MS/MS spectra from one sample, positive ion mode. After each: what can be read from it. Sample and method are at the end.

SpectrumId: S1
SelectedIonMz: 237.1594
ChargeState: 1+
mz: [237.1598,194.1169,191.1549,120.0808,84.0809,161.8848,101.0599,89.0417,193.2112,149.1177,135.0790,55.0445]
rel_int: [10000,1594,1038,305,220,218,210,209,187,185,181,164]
Ion C13H21N2O2+, likely [M+H]+ of C13H20N2O2; structure open. Confidence 0.76. Elutes at 2.3 min.
Annotated peaks: 84.0809 C5H10N+; 101.0599 C5H9O2+; 120.0808 C8H10N+; 191.1549 C12H19N2+ (CH2O2 lost); 194.1169 C11H16NO2+ (C2H5N lost); 237.1598 C13H21N2O2+ (precursor)

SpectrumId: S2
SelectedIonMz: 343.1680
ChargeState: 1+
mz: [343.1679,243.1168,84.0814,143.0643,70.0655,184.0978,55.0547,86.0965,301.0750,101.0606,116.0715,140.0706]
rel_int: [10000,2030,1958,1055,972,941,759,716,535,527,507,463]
Best ion formula, uncertain: C16H27N2O4S+. A better scan would help confirm this. Confidence 0.70. Elutes at 2.4 min.
Annotated peaks: 55.0547 C4H7+; 70.0655 C4H8N+; 84.0814 C5H10N+; 86.0965 C5H12N+; 101.0606 C5H9O2+; 116.0715 C5H10NO2+; 140.0706 C7H10NO2+; 143.0643 C6H11N2S+; 243.1168 C11H19N2O2S+; 343.1679 C16H27N2O4S+ (precursor)

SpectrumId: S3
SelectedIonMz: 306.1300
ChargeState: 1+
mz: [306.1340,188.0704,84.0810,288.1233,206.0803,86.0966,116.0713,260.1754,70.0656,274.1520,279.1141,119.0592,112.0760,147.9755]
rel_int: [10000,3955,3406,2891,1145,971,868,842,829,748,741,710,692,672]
Low-mass fragments fit 116.0713 C5H10NO2+, 112.0760 C6H10NO+, 86.0966 C5H12N+, 84.0810 C5H10N+, 70.0656 C4H8N+. Commonly read as 86.0966 (leucine or isoleucine immonium), 84.0810 (lysine or pipecolate immonium), 70.0656 (proline immonium), though other structures fit. Elutes at 2.4 min.

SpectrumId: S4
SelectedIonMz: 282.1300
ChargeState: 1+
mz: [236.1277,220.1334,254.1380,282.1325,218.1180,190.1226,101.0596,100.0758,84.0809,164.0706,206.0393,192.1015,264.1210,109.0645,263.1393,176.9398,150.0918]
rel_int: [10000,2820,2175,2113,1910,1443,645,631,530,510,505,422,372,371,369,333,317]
Ion C14H20NO5+, likely [M+H]+ of C14H19NO5; structure open. Confidence 0.72. Elutes at 2.4 min.
Annotated peaks: 84.0809 C5H10N+; 100.0758 C5H10NO+; 101.0596 C5H9O2+; 164.0706 C9H10NO2+; 190.1226 C12H16NO+ (C2H4O4 lost); 192.1015 C11H14NO2+ (C3H6O3 lost); 218.1180 C13H16NO2+ (CH2O2 + H2O lost); 220.1334 C13H18NO2+ (CH2O3 lost); 236.1277 C13H18NO3+ (CH2O2 lost); 254.1380 C13H20NO4+ (CO lost); 282.1325 C14H20NO5+ (precursor)

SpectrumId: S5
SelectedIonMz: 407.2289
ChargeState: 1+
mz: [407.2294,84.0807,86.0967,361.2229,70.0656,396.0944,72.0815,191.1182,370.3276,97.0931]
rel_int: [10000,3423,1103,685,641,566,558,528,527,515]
Candidate ion formulas, none certain: C20H31N4O5+, score 0.16. Mass differences fit CH2O2 to 361.2229. Low-mass fragments fit 86.0967 C5H12N+, 84.0807 C5H10N+, 72.0815 C4H10N+, 70.0656 C4H8N+. Commonly read as 86.0967 (leucine or isoleucine immonium), 84.0807 (lysine or pipecolate immonium), 70.0656 (proline immonium), though other structures fit. Elutes at 2.5 min.

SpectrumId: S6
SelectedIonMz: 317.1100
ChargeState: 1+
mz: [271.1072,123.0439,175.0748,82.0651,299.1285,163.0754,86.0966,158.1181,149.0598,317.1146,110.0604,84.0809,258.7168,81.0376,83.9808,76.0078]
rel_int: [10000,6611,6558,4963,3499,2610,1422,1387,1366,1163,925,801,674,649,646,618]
Low-mass fragments fit 158.1181 C8H16NO2+, 110.0604 C6H8NO+, 86.0966 C5H12N+, 84.0809 C5H10N+, 82.0651 C5H8N+. Elutes at 2.5 min.

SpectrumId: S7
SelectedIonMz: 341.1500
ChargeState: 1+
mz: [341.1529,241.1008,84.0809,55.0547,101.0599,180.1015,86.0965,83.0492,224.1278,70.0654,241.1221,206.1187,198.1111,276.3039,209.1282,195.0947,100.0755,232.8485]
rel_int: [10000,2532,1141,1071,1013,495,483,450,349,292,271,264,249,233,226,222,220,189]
Low-mass fragments fit 101.0599 C5H9O2+, 86.0965 C5H12N+, 84.0809 C5H10N+, 83.0492 C5H7O+, 70.0654 C4H8N+, 55.0547 C4H7+. Commonly read as 86.0965 (leucine or isoleucine immonium), 84.0809 (lysine or pipecolate immonium), though other structures fit. Elutes at 2.5 min.

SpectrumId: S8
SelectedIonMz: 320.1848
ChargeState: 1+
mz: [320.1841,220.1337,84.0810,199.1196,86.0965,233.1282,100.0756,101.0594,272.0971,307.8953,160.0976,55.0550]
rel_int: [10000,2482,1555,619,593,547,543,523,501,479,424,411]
Best ion formula, uncertain: C18H26NO4+. Confidence 0.71. Elutes at 2.6 min.
Possible structures for C18H25NO4 [M+H]+ (probability): Cc1ccc(CC2(C(=O)O)CCCN2C(=O)OC(C)(C)C)cc1, p=0.10; none of these, p=0.90
Annotated peaks: 55.0550 C4H7+; 84.0810 C5H10N+; 86.0965 C5H12N+; 100.0756 C5H10NO+; 101.0594 C5H9O2+; 160.0976 C7H14NO3+; 220.1337 C13H18NO2+; 320.1841 C18H26NO4+ (precursor)

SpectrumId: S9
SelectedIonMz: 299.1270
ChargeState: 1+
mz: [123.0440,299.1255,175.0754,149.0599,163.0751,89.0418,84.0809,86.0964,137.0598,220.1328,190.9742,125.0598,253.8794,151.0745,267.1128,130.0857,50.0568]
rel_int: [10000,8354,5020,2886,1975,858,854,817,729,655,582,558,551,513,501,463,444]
Low-mass fragments fit 125.0598 C7H9O2+, 123.0440 C7H7O2+, 86.0964 C5H12N+, 84.0809 C5H10N+. Elutes at 2.6 min.

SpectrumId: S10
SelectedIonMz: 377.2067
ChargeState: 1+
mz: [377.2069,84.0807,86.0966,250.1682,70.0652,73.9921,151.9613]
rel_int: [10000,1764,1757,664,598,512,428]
Best ion formula, uncertain: C20H29N2O5+. Another ion of the same compound would help confirm this. Confidence 0.55. Elutes at 2.6 min.
Annotated peaks: 70.0652 C4H8N+; 84.0807 C5H10N+; 86.0966 C5H12N+; 250.1682 C14H22N2O2+•; 377.2069 C20H29N2O5+ (precursor)

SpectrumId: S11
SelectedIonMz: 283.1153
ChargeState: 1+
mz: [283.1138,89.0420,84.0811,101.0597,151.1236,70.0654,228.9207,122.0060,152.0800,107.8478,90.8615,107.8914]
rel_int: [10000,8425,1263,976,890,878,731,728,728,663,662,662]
Low-mass fragments fit 151.1236 C9H15N2+, 101.0597 C5H9O2+, 84.0811 C5H10N+, 70.0654 C4H8N+. Elutes at 2.6 min.

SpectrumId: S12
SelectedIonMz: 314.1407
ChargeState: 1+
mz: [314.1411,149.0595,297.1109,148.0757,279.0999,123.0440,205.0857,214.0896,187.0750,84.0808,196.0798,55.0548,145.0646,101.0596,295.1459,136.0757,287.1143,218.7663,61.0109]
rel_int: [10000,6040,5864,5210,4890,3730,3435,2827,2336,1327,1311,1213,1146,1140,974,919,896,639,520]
Best ion formula, uncertain: C15H24NO4S+. A better scan would help confirm this. Confidence 0.80. Elutes at 2.7 min.
Annotated peaks: 55.0548 C4H7+; 61.0109 C2H5S+; 84.0808 C5H10N+; 101.0596 C5H9O2+; 123.0440 C7H7O2+; 136.0757 C8H10NO+; 145.0646 C10H9O+; 148.0757 C9H10NO+; 149.0595 C9H9O2+; 187.0750 C12H11O2+; 196.0798 C10H14NOS+; 205.0857 C12H13O3+; 214.0896 C10H16NO2S+; 314.1411 C15H24NO4S+ (precursor)

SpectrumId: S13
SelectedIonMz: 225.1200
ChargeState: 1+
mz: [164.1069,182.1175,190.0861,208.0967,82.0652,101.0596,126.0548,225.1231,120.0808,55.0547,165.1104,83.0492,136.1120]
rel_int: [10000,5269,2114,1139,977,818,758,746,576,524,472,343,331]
Ion C11H17N2O3+, likely [M+H]+ of C11H16N2O3; structure open. Confidence 0.87. Elutes at 2.7 min.
Annotated peaks: 55.0547 C4H7+; 82.0652 C5H8N+; 101.0596 C5H9O2+; 120.0808 C8H10N+; 126.0548 C6H8NO2+ (C5H9NO lost); 164.1069 C10H14NO+ (CH3NO2 lost); 182.1175 C10H16NO2+ (HNCO lost); 190.0861 C11H12NO2+ (H2O + NH3 lost); 208.0967 C11H14NO3+ (NH3 lost); 225.1231 C11H17N2O3+ (precursor)

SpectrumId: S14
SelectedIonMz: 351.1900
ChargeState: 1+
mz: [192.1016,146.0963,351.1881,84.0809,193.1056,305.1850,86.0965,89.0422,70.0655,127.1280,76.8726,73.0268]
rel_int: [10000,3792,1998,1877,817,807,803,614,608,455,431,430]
Ion C18H27N2O5+, likely [M+H]+ of C18H26N2O5; structure open. Class: Carboxylic acids and derivatives. Confidence 0.84. Elutes at 2.8 min.
Possible structures for C18H26N2O5 [M+H]+ (probability): CC(C)CC(NC(=O)C(C)NC(Cc1ccccc1)C(=O)O)C(=O)O (in silico), p=0.09; CCC(C)C(NC(=O)C(C)NC(Cc1ccccc1)C(=O)O)C(=O)O (in silico), p=0.03; none of these, p=0.88
Annotated peaks: 70.0655 C4H8N+; 84.0809 C5H10N+; 86.0965 C5H12N+; 146.0963 C10H12N+; 192.1016 C11H14NO2+; 305.1850 C17H25N2O3+ (CH2O2 lost); 351.1881 C18H27N2O5+ (precursor)

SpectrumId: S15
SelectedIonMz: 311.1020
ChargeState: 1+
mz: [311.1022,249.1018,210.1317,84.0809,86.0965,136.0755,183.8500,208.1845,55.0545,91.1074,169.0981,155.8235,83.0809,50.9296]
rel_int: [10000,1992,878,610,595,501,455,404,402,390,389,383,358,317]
Low-mass fragments fit 86.0965 C5H12N+, 84.0809 C5H10N+, 55.0545 C4H7+. Commonly read as 86.0965 (leucine or isoleucine immonium), 84.0809 (lysine or pipecolate immonium), though other structures fit. Elutes at 2.8 min.

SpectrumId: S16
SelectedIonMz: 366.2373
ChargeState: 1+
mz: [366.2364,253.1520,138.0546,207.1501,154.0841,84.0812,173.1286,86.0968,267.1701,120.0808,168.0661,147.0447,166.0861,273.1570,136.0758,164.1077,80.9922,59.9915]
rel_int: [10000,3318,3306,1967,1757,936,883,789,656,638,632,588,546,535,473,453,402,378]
Ion C17H33N3NaO4+, likely [M+Na]+ of C17H33N3O4; structure open. Class: Polypeptides. Another ion of the same compound would help confirm this. Confidence 0.85. Elutes at 2.9 min.
Annotated peaks: 84.0812 C5H10N+; 86.0968 C5H12N+; 120.0808 C8H10N+; 136.0758 C8H10NO+; 138.0546 C7H8NO2+; 147.0447 C9H7O2+; 154.0841 C6H13NNaO2+; 164.1077 C10H14NO+; 166.0861 C9H12NO2+; 168.0661 C8H10NO3+; 173.1286 C8H17N2O2+; 207.1501 C12H19N2O+; 253.1520 C11H22N2NaO3+; 267.1701 C14H23N2O3+ (C3H10NNaO lost); 366.2364 C17H33N3NaO4+ (precursor)

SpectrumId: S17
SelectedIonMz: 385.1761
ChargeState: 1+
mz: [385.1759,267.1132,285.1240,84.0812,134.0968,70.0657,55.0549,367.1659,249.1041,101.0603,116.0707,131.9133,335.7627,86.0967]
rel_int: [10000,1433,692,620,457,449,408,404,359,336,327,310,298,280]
Candidate ion formulas, none certain: C21H25N2O5+, score 0.44. Mass differences fit H2O to 367.1659. Low-mass fragments fit 134.0968 C9H12N+, 116.0707 C5H10NO2+, 101.0603 C5H9O2+, 86.0967 C5H12N+, 84.0812 C5H10N+, 70.0657 C4H8N+, 55.0549 C4H7+. Commonly read as 86.0967 (leucine or isoleucine immonium), 84.0812 (lysine or pipecolate immonium), 70.0657 (proline immonium), though other structures fit. Elutes at 2.9 min.

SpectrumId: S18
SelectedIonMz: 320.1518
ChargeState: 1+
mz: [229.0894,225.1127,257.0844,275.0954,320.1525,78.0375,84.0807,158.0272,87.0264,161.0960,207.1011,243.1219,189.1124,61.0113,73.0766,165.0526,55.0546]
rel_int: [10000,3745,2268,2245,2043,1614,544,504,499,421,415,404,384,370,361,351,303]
Ion C14H26NO5S+, likely [M+H]+ of C14H25NO5S; structure open. Confidence 0.70. Elutes at 2.9 min.
Possible structures for C14H25NO5S [M+H]+ (probability): NCCSC(CC(=O)CCCCCCCC(=O)O)C(=O)O (in silico), p=0.17; none of these, p=0.83
Annotated peaks: 78.0375 C2H8NS+; 84.0807 C5H10N+; 87.0264 C4H7S+; 158.0272 C6H8NO2S+; 161.0960 C11H13O+; 207.1011 C12H15O3+; 225.1127 C12H17O4+ (C2H9NOS lost); 229.0894 C11H17O3S+ (C3H9NO2 lost); 243.1219 C12H19O5+ (C2H7NS lost); 257.0844 C12H17O4S+ (C2H9NO lost); 275.0954 C12H19O5S+ (C2H7N lost); 320.1525 C14H26NO5S+ (precursor)

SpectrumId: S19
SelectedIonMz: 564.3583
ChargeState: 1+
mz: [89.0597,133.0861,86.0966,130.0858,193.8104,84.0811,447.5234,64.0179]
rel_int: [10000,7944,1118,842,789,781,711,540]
[M+NH4]+ of C24H50O13, probably dodecaethylene glycol, OCCOCCOCCOCCOCCOCCOCCOCCOCCOCCOCCOCCO. Class: Organooxygen compounds. Confidence 0.76. Elutes at 3.0 min.
Possible structures for C24H50O13 [M+NH4]+ (probability): dodecaethylene glycol, OCCOCCOCCOCCOCCOCCOCCOCCOCCOCCOCCOCCO, p=0.76; none of these, p=0.24
Annotated peaks: 89.0597 C4H9O2+ from *CCOCCO; 133.0861 C6H13O3+ from *CCOCCOCCO

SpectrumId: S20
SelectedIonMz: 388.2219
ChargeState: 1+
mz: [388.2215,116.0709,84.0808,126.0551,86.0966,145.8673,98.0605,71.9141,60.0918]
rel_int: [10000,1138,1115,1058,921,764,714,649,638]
Best ion formula, uncertain: C21H30N3O4+. Confidence 0.68. Elutes at 3.2 min.
Annotated peaks: 84.0808 C5H10N+; 86.0966 C5H12N+; 98.0605 C5H8NO+; 116.0709 C5H10NO2+; 126.0551 C6H8NO2+; 388.2215 C21H30N3O4+ (precursor)

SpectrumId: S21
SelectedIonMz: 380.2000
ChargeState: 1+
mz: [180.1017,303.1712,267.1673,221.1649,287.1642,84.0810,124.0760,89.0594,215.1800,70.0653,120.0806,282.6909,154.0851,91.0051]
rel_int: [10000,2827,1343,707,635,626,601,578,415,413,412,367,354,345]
Candidate ion formulas, none certain: C19H30N3O3S+, score 0.16. Low-mass fragments fit 124.0760 C7H10NO+, 89.0594 C4H9O2+, 84.0810 C5H10N+. Elutes at 3.2 min.

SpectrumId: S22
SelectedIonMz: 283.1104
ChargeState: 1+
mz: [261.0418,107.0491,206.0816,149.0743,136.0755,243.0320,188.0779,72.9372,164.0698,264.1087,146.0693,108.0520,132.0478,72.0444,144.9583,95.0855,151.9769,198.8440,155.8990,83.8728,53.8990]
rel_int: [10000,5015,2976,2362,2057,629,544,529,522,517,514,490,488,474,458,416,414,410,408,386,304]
Ion C13H19N2O3S+, likely [M+H]+ of C13H18N2O3S; structure open. Class: Carboxylic acids and derivatives. Confidence 0.87. Elutes at 3.2 min.
Possible structures for C13H18N2O3S [M+H]+ (probability): O=C(CCNC(=O)Cc1ccc(O)cc1)NCCS (in silico), p=0.19; none of these, p=0.81
Annotated peaks: 72.0444 C3H6NO+; 95.0855 C7H11+; 107.0491 C7H7O+; 132.0478 C5H10NOS+; 136.0755 C8H10NO+; 149.0743 C5H13N2OS+; 164.0698 C9H10NO2+; 206.0816 C11H12NO3+ (C2H7NS lost)

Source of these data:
Organism or sample type: Rattus norvegicus
MS platform: Q Exactive
Preparation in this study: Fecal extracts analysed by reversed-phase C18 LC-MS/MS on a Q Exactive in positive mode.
Material: feces
Treatment: prebiotic diet
Project: ONR Primary - Rat - fecal
